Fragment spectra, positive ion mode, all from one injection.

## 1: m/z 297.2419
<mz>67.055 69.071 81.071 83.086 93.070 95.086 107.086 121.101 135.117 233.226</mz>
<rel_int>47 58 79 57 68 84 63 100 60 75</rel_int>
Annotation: Ion formula C18H33O3+; adduct and structure open. Estimated probability 1.00. Observed at 36.8 min.
Fragment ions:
  135.117 C10H15+
  121.101 C9H13+
  107.086 C8H11+
  95.086 C7H11+
  93.070 C7H9+
  83.086 C6H11+
  81.071 C6H9+
  69.071 C5H9+
  67.055 C5H7+

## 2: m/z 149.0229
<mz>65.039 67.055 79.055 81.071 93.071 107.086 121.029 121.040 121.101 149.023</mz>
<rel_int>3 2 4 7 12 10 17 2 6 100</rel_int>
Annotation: Ion formula C8H5O3+; adduct and structure open. Observed at 36.8 min.

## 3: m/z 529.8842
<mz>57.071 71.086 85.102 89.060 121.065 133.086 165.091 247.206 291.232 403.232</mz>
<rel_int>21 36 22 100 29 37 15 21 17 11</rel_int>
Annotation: Fragments with one fitting formula: 121.065 C8H9O+, 89.060 C4H9O2+, 85.102 C6H13+, 71.086 C5H11+. Observed at 36.8 min.

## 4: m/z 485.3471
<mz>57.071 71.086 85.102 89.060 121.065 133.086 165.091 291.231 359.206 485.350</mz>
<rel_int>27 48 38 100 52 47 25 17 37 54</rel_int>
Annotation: Tentatively CCCCCCCCCc1ccc(OCCOCCOCCOCCOCCOCCO)cc1 or a related isomer (C27H48O7, [M+H]+). Likely class: Phenol ethers. Estimated probability 0.53. Observed at 37.0 min.
Fragment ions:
  485.350 precursor
  165.091 C10H13O2+
  121.065 C8H9O+
  85.102 C6H13+
  71.086 C5H11+
  57.071 C4H9+
Candidates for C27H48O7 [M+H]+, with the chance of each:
  CCCCCCCCCc1ccc(OCCOCCOCCOCCOCCOCCO)cc1: 0.32
  CCCCCCC(C)(C)c1ccc(OCCOCCOCCOCCOCCOCCO)cc1: 0.12
  CCC(C)CCC(CC)c1ccc(OCCOCCOCCOCCOCCOCCO)cc1: 0.04
  something else: 0.52

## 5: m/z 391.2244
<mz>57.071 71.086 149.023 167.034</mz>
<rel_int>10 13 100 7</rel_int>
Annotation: Best ion formula, uncertain: C21H36KO4+. This ion alone may not settle the call. Observed at 37.0 min.

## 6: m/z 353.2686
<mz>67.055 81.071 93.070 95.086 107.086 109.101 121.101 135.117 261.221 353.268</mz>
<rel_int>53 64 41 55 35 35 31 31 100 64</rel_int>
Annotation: Ion formula C21H37O4+; adduct and structure open. Estimated probability 1.00. Observed at 37.3 min.
Fragment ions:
  353.268 precursor
  135.117 C10H15+
  121.101 C9H13+
  109.101 C8H13+
  107.086 C8H11+
  95.086 C7H11+
  93.070 C7H9+
  81.071 C6H9+
  67.055 C5H7+

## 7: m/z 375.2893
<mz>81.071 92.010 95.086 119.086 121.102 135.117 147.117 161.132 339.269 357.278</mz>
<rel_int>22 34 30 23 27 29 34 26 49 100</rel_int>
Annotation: C24H39O3+; most likely C24H38O3 as [M+H]+. No structure assigned. Likely class: Steroids and steroid derivatives. Estimated probability 0.75. Observed at 37.3 min.
Fragment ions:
  339.269 C24H35O+ (loss of 2 H2O)
  161.132 C12H17+
  147.117 C11H15+
  135.117 C10H15+
  121.102 C9H13+
  119.086 C9H11+
  95.086 C7H11+
  81.071 C6H9+

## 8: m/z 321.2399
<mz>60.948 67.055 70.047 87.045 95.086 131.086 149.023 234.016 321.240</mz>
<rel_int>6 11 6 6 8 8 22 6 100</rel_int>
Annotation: Best ion formula, uncertain: C18H34NaO3+. Observed at 37.4 min.

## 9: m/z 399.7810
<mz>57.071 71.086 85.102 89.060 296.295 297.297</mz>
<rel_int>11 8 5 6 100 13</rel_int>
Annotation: Fragments with one fitting formula: 89.060 C4H9O2+, 85.102 C6H13+, 71.086 C5H11+. Observed at 37.6 min.

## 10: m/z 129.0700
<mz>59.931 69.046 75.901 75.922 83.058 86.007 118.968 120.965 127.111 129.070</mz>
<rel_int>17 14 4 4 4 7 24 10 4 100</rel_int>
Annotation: Best ion formula, uncertain: C10H9+. Possibly formed in the source. Observed at 37.6 min.

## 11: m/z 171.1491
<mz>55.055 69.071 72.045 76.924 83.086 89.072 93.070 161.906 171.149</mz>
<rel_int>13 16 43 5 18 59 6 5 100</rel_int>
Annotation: C9H19N2O+; most likely C9H18N2O as [M+H]+. No structure assigned. Estimated probability 0.88. Observed at 37.7 min.
Fragment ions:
  171.149 precursor
  93.070 C7H9+ (loss of C2H10N2O)
  89.072 C3H9N2O+ (loss of C6H10)
  83.086 C6H11+ (loss of C3H8N2O)
  72.045 C3H6NO+ (loss of C6H13N)
  69.071 C5H9+
  55.055 C4H7+
Candidates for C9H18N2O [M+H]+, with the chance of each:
  3-Cyclohexyl-1,1-dimethylurea, CN(C)C(=O)NC1CCCCC1: 0.27
  something else: 0.73

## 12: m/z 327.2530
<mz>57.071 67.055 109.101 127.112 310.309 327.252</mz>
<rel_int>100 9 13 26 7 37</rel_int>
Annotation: Best ion formula, uncertain: C19H35O4+. Observed at 37.8 min.
Fragment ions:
  327.252 precursor
  127.112 C8H15O+
  109.101 C8H13+
  67.055 C5H7+
  57.071 C4H9+

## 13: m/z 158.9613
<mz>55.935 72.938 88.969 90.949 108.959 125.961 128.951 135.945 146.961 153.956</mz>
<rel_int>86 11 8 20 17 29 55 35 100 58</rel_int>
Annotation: Reads as inorganic or metal-containing ion. Estimated probability 0.80. Observed at 37.8 min.

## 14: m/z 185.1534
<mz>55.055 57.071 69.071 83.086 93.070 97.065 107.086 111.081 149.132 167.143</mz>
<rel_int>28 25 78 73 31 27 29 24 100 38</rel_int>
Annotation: Likely delta-Undecalactone, CCCCCCC1CCCC(=O)O1 or a close isomer (C11H20O2, [M+H]+). Estimated probability 0.79. Observed at 37.9 min.
Fragment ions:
  149.132 C11H17+ (loss of 2 H2O)
  111.081 C7H11O+ (loss of C4H10O)
  107.086 C8H11+ (loss of C3H10O2)
  97.065 C6H9O+ (loss of C5H12O)
  93.070 C7H9+ (loss of C4H12O2)
  83.086 C6H11+
  69.071 C5H9+
  57.071 C4H9+
  55.055 C4H7+
Candidates, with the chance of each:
  delta-Undecalactone, CCCCCCC1CCCC(=O)O1 as [M+H]+: 0.31
  11-hydroxyundecanoic acid, O=C(O)CCCCCCCCCCO as [M+H-H2O]+: 0.06
  CCCCCCC1(C)CCC(=O)O1 as [M+H]+: 0.04
  something else: 0.59

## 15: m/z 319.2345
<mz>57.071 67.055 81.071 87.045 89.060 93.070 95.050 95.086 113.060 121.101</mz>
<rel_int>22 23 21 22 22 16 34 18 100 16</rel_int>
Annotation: Fragments with one fitting formula: 121.101 C9H13+, 113.060 C6H9O2+, 95.086 C7H11+, 95.050 C6H7O+, 93.070 C7H9+, 89.060 C4H9O2+, 87.045 C4H7O2+, 81.071 C6H9+. Observed at 38.0 min.

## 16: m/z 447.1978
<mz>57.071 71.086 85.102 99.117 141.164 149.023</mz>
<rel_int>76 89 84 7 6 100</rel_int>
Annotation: Fragments with one fitting formula: 99.117 C7H15+, 85.102 C6H13+. Observed at 38.2 min.

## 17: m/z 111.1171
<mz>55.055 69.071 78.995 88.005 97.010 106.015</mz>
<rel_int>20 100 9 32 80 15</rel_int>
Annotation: Ion formula C8H15+; adduct and structure open. Observed at 38.3 min.

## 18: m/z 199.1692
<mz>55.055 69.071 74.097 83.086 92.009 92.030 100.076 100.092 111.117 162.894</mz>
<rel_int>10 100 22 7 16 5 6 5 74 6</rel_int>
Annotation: C12H23O2+; most likely C12H22O2 as [M+H]+. No structure assigned. Estimated probability 0.87. Observed at 38.4 min.
Fragment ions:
  111.117 C8H15+ (loss of C4H8O2)
  83.086 C6H11+
  69.071 C5H9+
  55.055 C4H7+

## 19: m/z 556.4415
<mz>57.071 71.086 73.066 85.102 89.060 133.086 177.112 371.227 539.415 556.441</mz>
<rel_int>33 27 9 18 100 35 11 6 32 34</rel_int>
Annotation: Likely Octaethylene glycol monododecyl ether, CCCCCCCCCCCCOCCOCCOCCOCCOCCOCCOCCOCCO or a close isomer (C28H58O9, [M+NH4]+). Likely class: Organooxygen compounds. Estimated probability 0.73. Observed at 38.4 min.
Fragment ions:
  556.441 precursor
  177.112 C8H17O4+
  133.086 C6H13O3+
  89.060 C4H9O2+
  85.102 C6H13+
  73.066 C4H9O+
  71.086 C5H11+
  57.071 C4H9+
Candidates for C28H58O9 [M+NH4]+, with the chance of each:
  Octaethylene glycol monododecyl ether, CCCCCCCCCCCCOCCOCCOCCOCCOCCOCCOCCOCCO: 0.73
  something else: 0.27

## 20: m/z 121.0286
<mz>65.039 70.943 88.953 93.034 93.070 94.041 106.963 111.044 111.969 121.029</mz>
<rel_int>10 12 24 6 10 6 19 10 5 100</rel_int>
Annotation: Best ion formula, uncertain: C7H5O2+. Possibly formed in the source. Observed at 38.6 min.

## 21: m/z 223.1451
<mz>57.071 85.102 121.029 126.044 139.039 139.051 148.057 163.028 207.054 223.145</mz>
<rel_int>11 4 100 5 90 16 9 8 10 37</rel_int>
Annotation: Fragments with one fitting formula: 121.029 C7H5O2+. Observed at 38.7 min.

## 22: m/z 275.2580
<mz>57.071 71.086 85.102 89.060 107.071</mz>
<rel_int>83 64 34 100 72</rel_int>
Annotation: Likely 2-(2-dodecoxyethoxy)ethanol, CCCCCCCCCCCCOCCOCCO or a close isomer (C16H34O3, [M+H]+). Estimated probability 0.77. Observed at 39.1 min.
Fragment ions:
  107.071 C4H11O3+
  85.102 C6H13+
  71.086 C5H11+
  57.071 C4H9+
Candidates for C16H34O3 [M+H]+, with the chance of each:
  2-(2-dodecoxyethoxy)ethanol, CCCCCCCCCCCCOCCOCCO: 0.77
  something else: 0.23

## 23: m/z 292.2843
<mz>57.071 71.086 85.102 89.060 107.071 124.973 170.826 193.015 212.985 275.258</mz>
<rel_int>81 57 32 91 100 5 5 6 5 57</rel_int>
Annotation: Tentatively 2-(2-dodecoxyethoxy)ethanol, CCCCCCCCCCCCOCCOCCO or a related isomer (C16H34O3, [M+NH4]+). Likely class: Organooxygen compounds. Estimated probability 0.68. Observed at 39.1 min.
Fragment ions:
  107.071 C4H11O3+
  85.102 C6H13+
  71.086 C5H11+
  57.071 C4H9+
Candidates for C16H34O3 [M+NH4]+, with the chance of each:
  2-(2-dodecoxyethoxy)ethanol, CCCCCCCCCCCCOCCOCCO: 0.68
  2-[2-(10-methylundecoxy)ethoxy]ethanol, CC(C)CCCCCCCCCOCCOCCO: 0.03
  something else: 0.29

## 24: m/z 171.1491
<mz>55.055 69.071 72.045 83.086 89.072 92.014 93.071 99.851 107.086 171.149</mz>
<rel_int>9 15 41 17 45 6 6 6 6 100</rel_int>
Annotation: C9H19N2O+; most likely C9H18N2O as [M+H]+. No structure assigned. Estimated probability 0.90. Observed at 39.3 min.
Fragment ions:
  171.149 precursor
  107.086 C8H11+ (loss of CH8N2O)
  93.071 C7H9+ (loss of C2H10N2O)
  89.072 C3H9N2O+ (loss of C6H10)
  83.086 C6H11+ (loss of C3H8N2O)
  72.045 C3H6NO+ (loss of C6H13N)
  69.071 C5H9+
  55.055 C4H7+
Candidates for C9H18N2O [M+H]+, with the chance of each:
  3-Cyclohexyl-1,1-dimethylurea, CN(C)C(=O)NC1CCCCC1: 0.48
  something else: 0.52

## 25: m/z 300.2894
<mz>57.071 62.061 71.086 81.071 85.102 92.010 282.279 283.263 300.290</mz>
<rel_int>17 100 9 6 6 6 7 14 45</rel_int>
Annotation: Likely Palmitoylethanolamide, CCCCCCCCCCCCCCCC(=O)NCCO or a close isomer (C18H37NO2, [M+H]+). Likely class: Organonitrogen compounds. Estimated probability 0.87. Observed at 39.8 min.
Fragment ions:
  300.290 precursor
  85.102 C6H13+
  81.071 C6H9+
  71.086 C5H11+
  62.061 C2H8NO+
  57.071 C4H9+
Candidates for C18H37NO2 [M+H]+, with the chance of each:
  Palmitoylethanolamide, CCCCCCCCCCCCCCCC(=O)NCCO: 0.87
  something else: 0.13

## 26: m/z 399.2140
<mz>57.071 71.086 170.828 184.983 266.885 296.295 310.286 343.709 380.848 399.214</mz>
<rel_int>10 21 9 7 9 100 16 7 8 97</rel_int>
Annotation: Fragments with one fitting formula: 71.086 C5H11+. Observed at 39.9 min.

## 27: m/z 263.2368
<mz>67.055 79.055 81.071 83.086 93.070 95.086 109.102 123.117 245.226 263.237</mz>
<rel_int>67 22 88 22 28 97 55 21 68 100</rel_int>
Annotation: Ion formula C18H31O+; adduct and structure open. Likely class: Fatty Acyls. Estimated probability 1.00. Observed at 39.9 min.
Fragment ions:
  263.237 precursor
  245.226 C18H29+ (loss of H2O)
  123.117 C9H15+
  109.102 C8H13+
  95.086 C7H11+
  93.070 C7H9+
  83.086 C6H11+
  81.071 C6H9+
  79.055 C6H7+
  67.055 C5H7+

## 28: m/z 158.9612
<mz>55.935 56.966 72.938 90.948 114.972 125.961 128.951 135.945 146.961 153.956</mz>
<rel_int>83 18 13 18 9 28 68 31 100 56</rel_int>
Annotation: Reads as inorganic or metal-containing ion. Estimated probability 0.80. Observed at 40.0 min.

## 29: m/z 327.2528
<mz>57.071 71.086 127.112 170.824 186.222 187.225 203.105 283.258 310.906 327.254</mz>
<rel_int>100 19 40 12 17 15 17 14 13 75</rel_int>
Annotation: Best ion formula, uncertain: C19H35O4+. Estimated probability 0.85. Observed at 40.1 min.
Fragment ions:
  327.254 precursor
  127.112 C8H15O+
  71.086 C5H11+
  57.071 C4H9+

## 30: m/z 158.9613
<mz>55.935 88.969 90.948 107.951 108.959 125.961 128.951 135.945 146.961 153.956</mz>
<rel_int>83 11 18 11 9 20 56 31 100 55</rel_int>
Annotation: Reads as inorganic or metal-containing ion. Estimated probability 0.80. Observed at 40.5 min.

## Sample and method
Mass spectrometer: Q Exactive
Sample: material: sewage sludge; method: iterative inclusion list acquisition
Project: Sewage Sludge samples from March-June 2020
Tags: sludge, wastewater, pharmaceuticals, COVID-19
